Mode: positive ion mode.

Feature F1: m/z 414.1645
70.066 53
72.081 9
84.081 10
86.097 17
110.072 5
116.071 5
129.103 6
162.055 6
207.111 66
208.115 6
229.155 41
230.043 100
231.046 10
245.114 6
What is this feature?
Small ions: 129.103 C6H13N2O+, 116.071 C5H10NO2+, 86.097 C5H12N+, 84.081 C5H10N+, 72.081 C4H10N+, 70.066 C4H8N+. Often a marker: 86.097 (leucine or isoleucine immonium), 70.066 (proline immonium); isomers are possible. Eluted at 1.9 min.

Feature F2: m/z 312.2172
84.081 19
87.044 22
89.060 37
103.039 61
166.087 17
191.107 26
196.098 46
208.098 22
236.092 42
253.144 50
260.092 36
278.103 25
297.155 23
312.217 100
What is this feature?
Likely formula C17H30NO4 ([M]+, ion C17H30NO4+). Estimated probability 0.80. Eluted at 1.9 min.
Peak formulas, by exact mass: 312.217 = C17H30NO4+ precursor | 253.144 = C14H21O4+ loss of C3H9N | 196.098 = C10H14NO3+ | 166.087 = C9H12NO2+ | 103.039 = C4H7O3+ | 87.044 = C4H7O2+ | 84.081 = C5H10N+

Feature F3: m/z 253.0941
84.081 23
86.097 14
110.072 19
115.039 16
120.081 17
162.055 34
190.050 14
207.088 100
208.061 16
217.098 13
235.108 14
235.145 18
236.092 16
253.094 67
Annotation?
Losses from the precursor: CH2O2 to 207.088. Tentative formulas, best first: C10H13N4O4+ (65% of fragment height). The first would be C10H12N4O4 as [M+H]+. Under C10H13N4O4+: main product ions: 207.088 C9H11N4O2+, 162.055 C9H8NO2+, 120.081 C8H10N+, 115.039 C5H7O3+, 110.072 C5H8N3+, 84.081 C5H10N+. Eluted at 2.0 min.

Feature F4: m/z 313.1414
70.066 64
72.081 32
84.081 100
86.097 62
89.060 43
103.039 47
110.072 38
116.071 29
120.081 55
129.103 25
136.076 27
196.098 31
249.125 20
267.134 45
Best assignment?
Losses from the precursor: CH2O2 + H2O to 249.125. Small ions: 136.076 C8H10NO+, 129.103 C6H13N2O+, 120.081 C8H10N+, 116.071 C5H10NO2+, 110.072 C5H8N3+, 103.039 C4H7O3+, 89.060 C4H9O2+, 86.097 C5H12N+, 84.081 C5H10N+, 72.081 C4H10N+, 70.066 C4H8N+. Often a marker: 136.076 (tyrosine immonium), 120.081 (phenylalanine immonium), 110.072 (histidine immonium); isomers are possible. Eluted at 2.0 min.

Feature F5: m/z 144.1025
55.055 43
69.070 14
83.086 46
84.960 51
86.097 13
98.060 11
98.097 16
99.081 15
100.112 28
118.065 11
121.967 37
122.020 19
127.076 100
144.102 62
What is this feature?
Ion formula probably C7H14NO2+. Estimated probability 0.56. Eluted at 2.0 min.
Peak formulas, by exact mass: 144.102 = C7H14NO2+ precursor | 127.076 = C7H11O2+ loss of NH3 | 100.112 = C6H14N+ loss of CO2 | 99.081 = C6H11O+ loss of CH3NO | 98.097 = C6H12N+ loss of CH2O2 | 98.060 = C5H8NO+ loss of C2H6O | 86.097 = C5H12N+ loss of C2H2O2 | 83.086 = C6H11+ loss of CH3NO2 | 69.070 = C5H9+ loss of C2H5NO2 | 55.055 = C4H7+ loss of C3H7NO2

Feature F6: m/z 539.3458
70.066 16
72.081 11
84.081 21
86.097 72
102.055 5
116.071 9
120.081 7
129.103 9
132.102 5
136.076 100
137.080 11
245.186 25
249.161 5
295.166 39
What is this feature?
Small ions: 136.076 C8H10NO+, 132.102 C6H14NO2+, 129.103 C6H13N2O+, 120.081 C8H10N+, 116.071 C5H10NO2+, 86.097 C5H12N+, 84.081 C5H10N+, 72.081 C4H10N+, 70.066 C4H8N+. Often a marker: 136.076 (tyrosine immonium), 86.097 (leucine or isoleucine immonium), 84.081 (lysine or pipecolate immonium); isomers are possible. Tentative formulas, best first: C27H47N4O7+ (89% of fragment height). Eluted at 2.1 min.

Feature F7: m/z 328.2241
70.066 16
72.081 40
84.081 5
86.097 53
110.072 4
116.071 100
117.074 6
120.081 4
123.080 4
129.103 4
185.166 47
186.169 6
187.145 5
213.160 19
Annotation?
Tentatively Leu-Val-Pro, CC(C)CC(N)C(=O)NC(C(=O)N1CCCC1C(=O)O)C(C)C or a related isomer (C16H29N3O4, [M+H]+). Likely class: Carboxylic acids and derivatives. Estimated probability 0.52. Eluted at 2.1 min.
Chance of each structure for C16H29N3O4 [M+H]+: 10% Ile-Val-Pro, CCC(C)C(N)C(=O)NC(C(=O)N1CCCC1C(=O)O)C(C)C | 8% Val-Ile-Pro, CCC(C)C(NC(=O)C(N)C(C)C)C(=O)N1CCCC1C(=O)O | 6% Leu-Val-Pro, CC(C)CC(N)C(=O)NC(C(=O)N1CCCC1C(=O)O)C(C)C | 4% Val-Leu-Pro, CC(C)CC(NC(=O)C(N)C(C)C)C(=O)N1CCCC1C(=O)O | 72% not listed
Peak formulas, by exact mass: 213.160 = C11H21N2O2+ | 187.145 = C9H19N2O2+ | 185.166 = C10H21N2O+ | 116.071 = C5H10NO2+ | 86.097 = C5H12N+ | 84.081 = C5H10N+ | 72.081 = C4H10N+ | 70.066 = C4H8N+

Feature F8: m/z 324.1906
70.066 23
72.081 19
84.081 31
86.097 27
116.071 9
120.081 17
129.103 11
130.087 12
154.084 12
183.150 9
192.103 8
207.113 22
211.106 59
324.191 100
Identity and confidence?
Likely formula C14H27N3O4 ([M+Na]+, ion C14H27N3NaO4+). A better scan would help confirm this. Estimated probability 0.79. Eluted at 2.1 min.
Peak formulas, by exact mass: 324.191 = C14H27N3NaO4+ precursor | 211.106 = C8H16N2NaO3+ | 207.113 = C11H15N2O2+ | 192.103 = C11H14NO2+ | 183.150 = C10H19N2O+ | 154.084 = C6H13NNaO2+ | 130.087 = C6H12NO2+ | 129.103 = C6H13N2O+ | 120.081 = C8H10N+ | 116.071 = C5H10NO2+ | 86.097 = C5H12N+ | 84.081 = C5H10N+ | 72.081 = C4H10N+ | 70.066 = C4H8N+

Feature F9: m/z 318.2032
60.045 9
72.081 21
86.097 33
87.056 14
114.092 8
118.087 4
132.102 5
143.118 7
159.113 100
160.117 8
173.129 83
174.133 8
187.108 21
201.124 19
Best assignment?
Tentatively Ser-Val-Leu, CC(C)CC(NC(=O)C(NC(=O)C(N)CO)C(C)C)C(=O)O or a related isomer (C14H27N3O5, [M+H]+). Likely class: Carboxylic acids and derivatives. Estimated probability 0.52. Eluted at 2.1 min.
Chance of each structure for C14H27N3O5 [M+H]+: 20% Ser-Val-Ile, CCC(C)C(NC(=O)C(NC(=O)C(N)CO)C(C)C)C(=O)O | 15% Ser-Val-Leu, CC(C)CC(NC(=O)C(NC(=O)C(N)CO)C(C)C)C(=O)O | 7% Ser-Leu-Val, CC(C)CC(NC(=O)C(N)CO)C(=O)NC(C(=O)O)C(C)C | 58% not listed
Peak formulas, by exact mass: 201.124 = C9H17N2O3+ | 187.108 = C8H15N2O3+ | 173.129 = C8H17N2O2+ | 159.113 = C7H15N2O2+ | 143.118 = C7H15N2O+ | 132.102 = C6H14NO2+ | 114.092 = C6H12NO+ | 87.056 = C3H7N2O+ | 86.097 = C5H12N+ | 72.081 = C4H10N+ | 60.045 = C2H6NO+

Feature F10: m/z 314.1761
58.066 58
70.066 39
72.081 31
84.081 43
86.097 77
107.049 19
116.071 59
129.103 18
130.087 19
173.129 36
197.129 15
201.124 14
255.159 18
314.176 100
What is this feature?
Tentatively Lotusine, COc1cc2c(cc1O)CC[N+](C)(C)C2Cc1ccc(O)cc1 or a related isomer (C19H24NO3, [M]+). Estimated probability 0.51. Eluted at 2.2 min.
Peak formulas, by exact mass: 314.176 = C19H24NO3+ precursor | 130.087 = C6H12NO2+ | 116.071 = C5H10NO2+ | 107.049 = C7H7O+ | 86.097 = C5H12N+ | 84.081 = C5H10N+ | 72.081 = C4H10N+ | 70.066 = C4H8N+ | 58.066 = C3H8N+

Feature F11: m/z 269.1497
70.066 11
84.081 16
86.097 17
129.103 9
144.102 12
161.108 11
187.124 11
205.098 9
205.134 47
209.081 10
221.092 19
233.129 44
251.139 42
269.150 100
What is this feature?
Ion formula C13H21N2O4+; adduct and structure open. A better scan would help confirm this. Estimated probability 0.93. Eluted at 2.2 min.
Chance of each structure for C13H20N2O4 [M+H]+: 19% Cc1ncc(CO)c(CNC(C(=O)O)C(C)C)c1O | 81% not listed
Peak formulas, by exact mass: 269.150 = C13H21N2O4+ precursor | 251.139 = C13H19N2O3+ loss of H2O | 233.129 = C13H17N2O2+ loss of 2 H2O | 221.092 = C11H13N2O3+ loss of C2H8O | 209.081 = C11H13O4+ loss of C2H8N2 | 205.134 = C12H17N2O+ loss of CH2O2 + H2O | 205.098 = C11H13N2O2+ loss of C2H8O2 | 187.124 = C12H15N2+ loss of CH6O4 | 161.108 = C10H13N2+ | 144.102 = C7H14NO2+ | 129.103 = C6H13N2O+ | 86.097 = C5H12N+ | 84.081 = C5H10N+ | 70.066 = C4H8N+

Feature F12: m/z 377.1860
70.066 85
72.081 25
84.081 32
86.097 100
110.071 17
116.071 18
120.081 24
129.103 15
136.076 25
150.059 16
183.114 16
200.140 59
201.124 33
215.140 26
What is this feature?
Tentatively Ile-Asn-Met, CCC(C)C(N)C(=O)NC(CC(N)=O)C(=O)NC(CCSC)C(=O)O or a related isomer (C15H28N4O5S, [M+H]+). Likely class: Polypeptides. Estimated probability 0.51. Eluted at 2.2 min.
Peak formulas, by exact mass: 215.140 = C10H19N2O3+ | 201.124 = C9H17N2O3+ | 200.140 = C9H18N3O2+ | 183.114 = C9H15N2O2+ | 150.059 = C5H12NO2S+ | 136.076 = C8H10NO+ | 129.103 = C6H13N2O+ | 120.081 = C8H10N+ | 116.071 = C5H10NO2+ | 110.071 = C5H8N3+ | 86.097 = C5H12N+ | 84.081 = C5H10N+ | 72.081 = C4H10N+ | 70.066 = C4H8N+

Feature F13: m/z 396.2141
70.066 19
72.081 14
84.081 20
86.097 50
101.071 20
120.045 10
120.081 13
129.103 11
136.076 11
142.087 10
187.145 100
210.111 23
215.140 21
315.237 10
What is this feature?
Likely formula C19H29N3O6 ([M+H]+, ion C19H30N3O6+). Likely class: Polypeptides. Estimated probability 0.97. Eluted at 2.2 min.
Chance of each structure for C19H29N3O6 [M+H]+: 27% Thr-Leu-Tyr, CC(C)CC(NC(=O)C(N)C(C)O)C(=O)NC(Cc1ccc(O)cc1)C(=O)O | 11% Thr-Ile-Tyr, CCC(C)C(NC(=O)C(N)C(C)O)C(=O)NC(Cc1ccc(O)cc1)C(=O)O | 62% not listed
Peak formulas, by exact mass: 215.140 = C10H19N2O3+ | 187.145 = C9H19N2O2+ | 142.087 = C7H12NO2+ | 136.076 = C8H10NO+ | 129.103 = C6H13N2O+ | 120.081 = C8H10N+ | 120.045 = C7H6NO+ | 101.071 = C4H9N2O+ | 86.097 = C5H12N+ | 84.081 = C5H10N+ | 72.081 = C4H10N+ | 70.066 = C4H8N+

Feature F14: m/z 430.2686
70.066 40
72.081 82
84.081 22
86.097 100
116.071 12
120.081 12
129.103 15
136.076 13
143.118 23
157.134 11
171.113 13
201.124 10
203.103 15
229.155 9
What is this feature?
Ion formula probably C19H36N5O6+. Estimated probability 0.52. Eluted at 2.2 min.
Peak formulas, by exact mass: 229.155 = C11H21N2O3+ | 203.103 = C8H15N2O4+ | 201.124 = C9H17N2O3+ | 171.113 = C8H15N2O2+ | 157.134 = C8H17N2O+ | 143.118 = C7H15N2O+ | 136.076 = C8H10NO+ | 129.103 = C6H13N2O+ | 120.081 = C8H10N+ | 116.071 = C5H10NO2+ | 86.097 = C5H12N+ | 84.081 = C5H10N+ | 72.081 = C4H10N+ | 70.066 = C4H8N+

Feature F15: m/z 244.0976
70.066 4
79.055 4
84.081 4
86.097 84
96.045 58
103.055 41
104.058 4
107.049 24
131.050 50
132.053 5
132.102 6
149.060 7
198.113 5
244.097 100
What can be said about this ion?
Ion formula probably C14H14NO3+. Estimated probability 0.56. Eluted at 2.2 min.
Chance of each structure for C14H14NO3 [M]+: 46% 2-(3-hydroxypyridin-1-ium-1-yl)-3-phenylpropanoate, O=C(O)C(Cc1ccccc1)[n+]1cccc(O)c1 | 54% not listed
Peak formulas, by exact mass: 244.097 = C14H14NO3+ precursor | 149.060 = C9H9O2+ loss of C5H5NO | 131.050 = C9H7O+ | 107.049 = C7H7O+ | 103.055 = C8H7+ | 96.045 = C5H6NO+ | 79.055 = C6H7+ | 70.066 = C4H8N+

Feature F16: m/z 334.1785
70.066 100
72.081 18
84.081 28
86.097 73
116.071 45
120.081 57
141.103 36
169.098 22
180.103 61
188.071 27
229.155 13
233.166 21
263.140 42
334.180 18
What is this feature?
Tentatively Ala-Phe-Pro, CC(N)C(=O)NC(Cc1ccccc1)C(=O)N1CCCC1C(=O)O or a related isomer (C17H23N3O4, [M+H]+). Estimated probability 0.51. Eluted at 2.3 min.
Chance of each structure for C17H23N3O4 [M+H]+: 20% Ala-Phe-Pro, CC(N)C(=O)NC(Cc1ccccc1)C(=O)N1CCCC1C(=O)O | 5% Ala-Pro-Phe, CC(N)C(=O)N1CCCC1C(=O)NC(Cc1ccccc1)C(=O)O | 75% not listed
Peak formulas, by exact mass: 334.180 = C17H24N3O4+ precursor | 263.140 = C14H19N2O3+ loss of C3H5NO | 233.166 = C14H21N2O+ | 229.155 = C11H21N2O3+ | 188.071 = C11H10NO2+ | 180.103 = C10H14NO2+ | 169.098 = C8H13N2O2+ | 141.103 = C7H13N2O+ | 120.081 = C8H10N+ | 116.071 = C5H10NO2+ | 86.097 = C5H12N+ | 84.081 = C5H10N+ | 72.081 = C4H10N+ | 70.066 = C4H8N+

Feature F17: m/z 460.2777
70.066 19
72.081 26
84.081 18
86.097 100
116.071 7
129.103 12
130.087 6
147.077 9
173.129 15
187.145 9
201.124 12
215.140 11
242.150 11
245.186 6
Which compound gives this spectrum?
Likely formula C20H37N5O7 ([M+H]+, ion C20H38N5O7+). A better scan would help confirm this. Estimated probability 0.91. Eluted at 2.3 min.
Peak formulas, by exact mass: 245.186 = C12H25N2O3+ | 242.150 = C11H20N3O3+ | 215.140 = C10H19N2O3+ | 201.124 = C9H17N2O3+ | 187.145 = C9H19N2O2+ | 173.129 = C8H17N2O2+ | 147.077 = C5H11N2O3+ | 130.087 = C6H12NO2+ | 129.103 = C6H13N2O+ | 116.071 = C5H10NO2+ | 86.097 = C5H12N+ | 84.081 = C5H10N+ | 72.081 = C4H10N+ | 70.066 = C4H8N+

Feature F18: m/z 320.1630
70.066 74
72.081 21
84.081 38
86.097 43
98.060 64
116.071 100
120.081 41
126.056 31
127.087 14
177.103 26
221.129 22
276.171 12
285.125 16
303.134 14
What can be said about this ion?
[M+H]+ of C16H21N3O4; probably Gly-Phe-Pro, NCC(=O)NC(Cc1ccccc1)C(=O)N1CCCC1C(=O)O or a near isomer. Likely class: Carboxylic acids and derivatives. Estimated probability 0.71. Eluted at 2.3 min.
Chance of each structure for C16H21N3O4 [M+H]+: 71% Gly-Phe-Pro, NCC(=O)NC(Cc1ccccc1)C(=O)N1CCCC1C(=O)O | 29% not listed
Peak formulas, by exact mass: 303.134 = C16H19N2O4+ loss of NH3 | 285.125 = C16H17N2O3+ loss of H2O + NH3 | 276.171 = C15H22N3O2+ loss of CO2 | 221.129 = C12H17N2O2+ loss of C4H5NO2 | 177.103 = C10H13N2O+ | 127.087 = C6H11N2O+ | 126.056 = C6H8NO2+ | 120.081 = C8H10N+ | 116.071 = C5H10NO2+ | 98.060 = C5H8NO+ | 86.097 = C5H12N+ | 84.081 = C5H10N+ | 72.081 = C4H10N+ | 70.066 = C4H8N+

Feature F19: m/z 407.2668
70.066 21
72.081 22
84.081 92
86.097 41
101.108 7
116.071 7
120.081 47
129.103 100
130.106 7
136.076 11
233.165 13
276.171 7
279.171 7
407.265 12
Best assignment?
Likely formula C21H34N4O4 ([M+H]+, ion C21H35N4O4+). Likely class: Polypeptides. Estimated probability 0.97. Eluted at 2.4 min.
Chance of each structure for C21H34N4O4 [M+H]+: 17% Lys-Leu-Phe, CC(C)CC(NC(=O)C(N)CCCCN)C(=O)NC(Cc1ccccc1)C(=O)O | 12% Lys-Ile-Phe, CCC(C)C(NC(=O)C(N)CCCCN)C(=O)NC(Cc1ccccc1)C(=O)O | 5% Leu-Lys-Phe, CC(C)CC(N)C(=O)NC(CCCCN)C(=O)NC(Cc1ccccc1)C(=O)O | 66% not listed
Peak formulas, by exact mass: 407.265 = C21H35N4O4+ precursor | 279.171 = C15H23N2O3+ | 276.171 = C15H22N3O2+ | 233.165 = C14H21N2O+ | 136.076 = C8H10NO+ | 129.103 = C6H13N2O+ | 120.081 = C8H10N+ | 116.071 = C5H10NO2+ | 101.108 = C5H13N2+ | 86.097 = C5H12N+ | 84.081 = C5H10N+ | 72.081 = C4H10N+ | 70.066 = C4H8N+

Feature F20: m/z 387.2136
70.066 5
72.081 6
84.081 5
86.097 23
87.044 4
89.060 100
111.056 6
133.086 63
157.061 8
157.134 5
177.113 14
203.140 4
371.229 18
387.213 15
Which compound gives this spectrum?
Tentative formulas, best first: C18H31N2O7+ (88% of fragment height). The first would be C18H30N2O7 as [M+H]+. Under C18H31N2O7+: fragments: 203.140 C9H19N2O3+, 177.113 C8H17O4+, 157.134 C8H17N2O+, 157.061 C6H9N2O3+, 133.086 C6H13O3+, 111.056 C5H7N2O+, 89.060 C4H9O2+, 87.044 C4H7O2+, 86.097 C5H12N+, 84.081 C5H10N+, 72.081 C4H10N+, 70.066 C4H8N+. Eluted at 2.4 min.

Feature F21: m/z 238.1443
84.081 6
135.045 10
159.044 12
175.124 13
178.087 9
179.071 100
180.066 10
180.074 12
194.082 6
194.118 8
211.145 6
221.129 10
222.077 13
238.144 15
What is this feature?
Likely formula C13H20NO3 ([M]+, ion C13H20NO3+). Estimated probability 0.76. Eluted at 2.4 min.
Peak formulas, by exact mass: 238.144 = C13H20NO3+ precursor | 194.118 = C11H16NO2+ loss of C2H4O | 194.082 = C10H12NO3+ loss of C3H8 | 180.066 = C9H10NO3+ loss of C4H10 | 179.071 = C10H11O3+ loss of C3H9N | 178.087 = C10H12NO2+ loss of C3H8O | 135.045 = C8H7O2+ | 84.081 = C5H10N+

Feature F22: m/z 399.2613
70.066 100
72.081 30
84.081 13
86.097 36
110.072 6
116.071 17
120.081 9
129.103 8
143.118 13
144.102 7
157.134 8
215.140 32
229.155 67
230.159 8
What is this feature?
Tentatively CCC(C)C(NC(=O)C1CCCN1C(=O)C(NC(=O)C(C)N)C(C)C)C(=O)O or a related isomer (C19H34N4O5, [M+H]+). Likely class: Polypeptides. Estimated probability 0.52. Eluted at 2.5 min.
Chance of each structure for C19H34N4O5 [M+H]+: 12% CCC(C)C(NC(=O)C1CCCN1C(=O)C(NC(=O)C(C)N)C(C)C)C(=O)O | 4% CCC(C)C(NC(=O)C1CCCN1C(=O)C(C)NC(=O)C(N)C(C)C)C(=O)O (in silico) | 84% not listed
Peak formulas, by exact mass: 229.155 = C11H21N2O3+ | 215.140 = C10H19N2O3+ | 157.134 = C8H17N2O+ | 144.102 = C7H14NO2+ | 143.118 = C7H15N2O+ | 129.103 = C6H13N2O+ | 120.081 = C8H10N+ | 116.071 = C5H10NO2+ | 110.072 = C5H8N3+ | 86.097 = C5H12N+ | 84.081 = C5H10N+ | 72.081 = C4H10N+ | 70.066 = C4H8N+

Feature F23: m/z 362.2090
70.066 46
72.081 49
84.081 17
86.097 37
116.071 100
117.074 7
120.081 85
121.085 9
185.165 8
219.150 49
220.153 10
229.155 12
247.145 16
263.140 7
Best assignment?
Tentatively Val-Phe-Pro, CC(C)C(N)C(=O)NC(Cc1ccccc1)C(=O)N1CCCC1C(=O)O or a related isomer (C19H27N3O4, [M+H]+). Likely class: Carboxylic acids and derivatives. Estimated probability 0.51. Eluted at 2.5 min.
Chance of each structure for C19H27N3O4 [M+H]+: 43% Val-Phe-Pro, CC(C)C(N)C(=O)NC(Cc1ccccc1)C(=O)N1CCCC1C(=O)O | 57% not listed
Peak formulas, by exact mass: 263.140 = C14H19N2O3+ loss of C5H9NO | 247.145 = C14H19N2O2+ | 229.155 = C11H21N2O3+ | 219.150 = C13H19N2O+ | 185.165 = C10H21N2O+ | 120.081 = C8H10N+ | 116.071 = C5H10NO2+ | 86.097 = C5H12N+ | 84.081 = C5H10N+ | 72.081 = C4H10N+ | 70.066 = C4H8N+

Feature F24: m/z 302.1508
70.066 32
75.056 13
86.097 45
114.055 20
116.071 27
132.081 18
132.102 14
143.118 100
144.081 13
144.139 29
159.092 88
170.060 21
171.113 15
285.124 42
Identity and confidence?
[M+H]+ of C16H19N3O3; probably trp-pro, NC(Cc1c[nH]c2ccccc12)C(=O)N1CCCC1C(=O)O or a near isomer. Likely class: Carboxylic acids and derivatives. Estimated probability 0.80. Eluted at 2.5 min.
Chance of each structure for C16H19N3O3 [M+H]+: 80% trp-pro, NC(Cc1c[nH]c2ccccc12)C(=O)N1CCCC1C(=O)O | 20% not listed
Peak formulas, by exact mass: 285.124 = C16H17N2O3+ loss of NH3 | 171.113 = C8H15N2O2+ | 170.060 = C11H8NO+ | 159.092 = C10H11N2+ | 144.081 = C10H10N+ | 143.118 = C7H15N2O+ | 132.102 = C6H14NO2+ | 132.081 = C9H10N+ | 116.071 = C5H10NO2+ | 114.055 = C5H8NO2+ | 86.097 = C5H12N+ | 75.056 = C2H7N2O+ | 70.066 = C4H8N+

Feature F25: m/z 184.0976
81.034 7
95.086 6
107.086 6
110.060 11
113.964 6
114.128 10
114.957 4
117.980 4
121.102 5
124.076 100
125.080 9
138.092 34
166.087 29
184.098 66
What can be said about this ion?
Likely formula C9H13NO3 ([M+H]+, ion C9H14NO3+). Estimated probability 0.88. Eluted at 2.5 min.
Chance of each structure for C9H13NO3 [M+H]+: 7% CC1(C)OC(=O)C2C(=O)NCCC21 | 4% O=C(O)CC12CCCN1C(=O)CC2 (in silico) | 89% not listed
Peak formulas, by exact mass: 184.098 = C9H14NO3+ precursor | 166.087 = C9H12NO2+ loss of H2O | 138.092 = C8H12NO+ loss of CH2O2 | 124.076 = C7H10NO+ loss of C2H4O2 | 110.060 = C6H8NO+ loss of C3H6O2 | 107.086 = C8H11+ loss of CH3NO3 | 95.086 = C7H11+ loss of C2H3NO3 | 81.034 = C5H5O+

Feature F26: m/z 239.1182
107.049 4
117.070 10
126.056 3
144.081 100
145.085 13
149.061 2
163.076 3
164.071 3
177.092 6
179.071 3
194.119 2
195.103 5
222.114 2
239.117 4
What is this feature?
Ion formula probably C15H15N2O+. Estimated probability 0.66. Eluted at 2.5 min.
Chance of each structure for C15H14N2O [M+H]+: 10% 1-[2-(1H-indol-3-yl)ethyl]pyrrole-2-carbaldehyde, O=Cc1cccn1CCc1c[nH]c2ccccc12 | 4% C#CC=CC(=O)NCCc1c[nH]c2ccccc12 (in silico) | 86% not listed
Peak formulas, by exact mass: 239.117 = C15H15N2O+ precursor | 144.081 = C10H10N+ loss of C5H5NO | 117.070 = C9H9+

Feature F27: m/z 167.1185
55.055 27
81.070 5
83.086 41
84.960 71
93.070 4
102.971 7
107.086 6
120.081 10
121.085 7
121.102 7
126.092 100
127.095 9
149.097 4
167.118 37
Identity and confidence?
Ion formula probably C9H15N2O+. Estimated probability 0.63. Eluted at 2.5 min.
Peak formulas, by exact mass: 167.118 = C9H15N2O+ precursor | 126.092 = C7H12NO+ loss of C2H3N | 120.081 = C8H10N+ loss of CH5NO | 107.086 = C8H11+ loss of CH4N2O | 93.070 = C7H9+ loss of C2H6N2O | 83.086 = C6H11+ loss of C3H4N2O | 81.070 = C6H9+ loss of C3H6N2O | 55.055 = C4H7+

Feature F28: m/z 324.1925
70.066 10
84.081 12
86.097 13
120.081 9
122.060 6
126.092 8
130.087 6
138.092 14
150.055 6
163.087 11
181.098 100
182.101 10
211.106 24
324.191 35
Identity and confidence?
Ion formula probably C16H26N3O4+. A better scan would help confirm this. Estimated probability 0.71. Eluted at 2.6 min.
Peak formulas, by exact mass: 324.191 = C16H26N3O4+ precursor | 181.098 = C9H13N2O2+ | 163.087 = C9H11N2O+ | 150.055 = C8H8NO2+ | 138.092 = C8H12NO+ | 130.087 = C6H12NO2+ | 126.092 = C7H12NO+ | 122.060 = C7H8NO+ | 120.081 = C8H10N+ | 86.097 = C5H12N+ | 84.081 = C5H10N+ | 70.066 = C4H8N+

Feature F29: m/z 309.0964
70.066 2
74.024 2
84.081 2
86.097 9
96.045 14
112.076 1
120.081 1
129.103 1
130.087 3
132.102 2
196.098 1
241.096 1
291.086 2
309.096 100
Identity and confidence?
[M+Na]+ of C14H14N4O3; best candidate, uncertain: 10-(2-hydroxyethyl)-7,8-dimethylbenzo[g]pteridine-2,4-dione, Cc1cc2nc3c(=O)[nH]c(=O)nc-3n(CCO)c2cc1C. Another ion of the same compound would help confirm this. Estimated probability 0.58. Eluted at 2.6 min.
Peak formulas, by exact mass: 309.096 = C14H14N4NaO3+ precursor | 291.086 = C14H12N4NaO2+ loss of H2O | 241.096 = C12H14N2NaO2+ loss of C2N2O | 120.081 = C8H10N+ | 112.076 = C6H10NO+ | 96.045 = C5H6NO+ | 84.081 = C5H10N+ | 74.024 = C2H4NO2+ | 70.066 = C4H8N+

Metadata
Organism or sample type: Homo sapiens
Acquired on: Q Exactive
Material form: lyophilized
Material: feces
Treatment: omnivore diet
Method: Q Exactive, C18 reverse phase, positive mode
Extract: methanol-water (1:1)
Data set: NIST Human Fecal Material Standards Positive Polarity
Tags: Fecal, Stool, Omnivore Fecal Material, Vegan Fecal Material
